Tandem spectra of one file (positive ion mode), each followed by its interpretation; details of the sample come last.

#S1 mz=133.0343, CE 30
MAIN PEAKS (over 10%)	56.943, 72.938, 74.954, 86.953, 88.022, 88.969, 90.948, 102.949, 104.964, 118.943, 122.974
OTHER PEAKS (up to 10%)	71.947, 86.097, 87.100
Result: Reads as inorganic or metal-containing ion. tR 1146 s.

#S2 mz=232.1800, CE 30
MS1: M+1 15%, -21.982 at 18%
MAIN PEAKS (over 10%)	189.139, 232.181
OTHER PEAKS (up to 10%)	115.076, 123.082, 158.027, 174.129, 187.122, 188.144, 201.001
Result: Best ion formula, uncertain: C14H22N3+. tR 1146 s.
Annotated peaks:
174.129 C12H16N+ (loss of C2H6N2)
188.144 C13H18N+ (loss of CH4N2)
189.139 C12H17N2+ (loss of C2H5N)
232.181 C14H22N3+ (precursor)

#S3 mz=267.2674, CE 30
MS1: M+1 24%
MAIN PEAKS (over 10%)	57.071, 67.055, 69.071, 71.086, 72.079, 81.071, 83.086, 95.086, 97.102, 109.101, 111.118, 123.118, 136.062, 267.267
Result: C18H35O+; most likely C18H34O as [M+H]+. No structure assigned. Class: Fatty Acyls. tR 1146 s.
Annotated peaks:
57.071 C4H9+
67.055 C5H7+
69.071 C5H9+ (loss of C13H26O)
71.086 C5H11+ (loss of C13H24O)
81.071 C6H9+ (loss of C12H26O)
83.086 C6H11+ (loss of C12H24O)
95.086 C7H11+ (loss of C11H24O)
97.102 C7H13+ (loss of C11H22O)
109.101 C8H13+ (loss of C10H22O)
111.118 C8H15+ (loss of C10H20O)
123.118 C9H15+ (loss of C9H20O)
267.267 C18H35O+ (precursor)

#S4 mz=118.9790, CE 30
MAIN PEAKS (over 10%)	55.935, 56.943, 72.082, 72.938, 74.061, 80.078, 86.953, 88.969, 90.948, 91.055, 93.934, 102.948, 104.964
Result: Reads as inorganic or metal-containing ion. tR 1147 s.

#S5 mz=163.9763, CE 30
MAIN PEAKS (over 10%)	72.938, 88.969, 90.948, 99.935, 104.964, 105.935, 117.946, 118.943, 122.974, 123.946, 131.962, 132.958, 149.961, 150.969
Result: Reads as inorganic or metal-containing ion. tR 1147 s.

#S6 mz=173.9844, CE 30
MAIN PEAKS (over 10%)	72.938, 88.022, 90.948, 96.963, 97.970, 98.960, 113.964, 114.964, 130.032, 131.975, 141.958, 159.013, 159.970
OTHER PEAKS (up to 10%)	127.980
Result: Reads as inorganic or metal-containing ion. tR 1147 s.

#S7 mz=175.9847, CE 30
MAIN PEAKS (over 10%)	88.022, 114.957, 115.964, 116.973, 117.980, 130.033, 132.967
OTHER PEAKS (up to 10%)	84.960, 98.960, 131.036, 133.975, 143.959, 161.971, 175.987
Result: Reads as inorganic or metal-containing ion. A better scan would help confirm this. tR 1147 s.

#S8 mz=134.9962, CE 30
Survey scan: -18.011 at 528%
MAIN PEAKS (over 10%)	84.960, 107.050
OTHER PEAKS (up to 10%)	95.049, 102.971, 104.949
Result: Reads as inorganic or metal-containing ion. A better scan would help confirm this. tR 1148 s.

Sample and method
Organism: Homo sapiens
MS platform: Agilent 6545 QTOF
Preparation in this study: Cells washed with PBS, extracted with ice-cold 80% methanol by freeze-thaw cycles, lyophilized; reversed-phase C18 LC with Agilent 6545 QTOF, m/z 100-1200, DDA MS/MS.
Extract: 80% methanol
Strain: MDA-MB-231
Material: breast cancer cells
Genotype: KDM2B knockdown (shKDM2B)
This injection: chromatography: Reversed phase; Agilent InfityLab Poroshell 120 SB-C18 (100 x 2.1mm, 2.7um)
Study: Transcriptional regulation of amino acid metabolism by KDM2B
